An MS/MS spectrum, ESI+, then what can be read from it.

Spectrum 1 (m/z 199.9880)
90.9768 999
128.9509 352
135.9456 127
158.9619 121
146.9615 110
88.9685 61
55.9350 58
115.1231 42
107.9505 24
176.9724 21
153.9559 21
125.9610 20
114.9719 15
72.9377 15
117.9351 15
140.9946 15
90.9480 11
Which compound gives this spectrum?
Likely inorganic or metal-containing ion. tR 0.6 min.

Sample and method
MS platform: Q Exactive
Method: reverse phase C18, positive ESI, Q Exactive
Material: Cheese
Extract: methanol-water 1:1
Title: Burger ingredients common human diet
Keywords: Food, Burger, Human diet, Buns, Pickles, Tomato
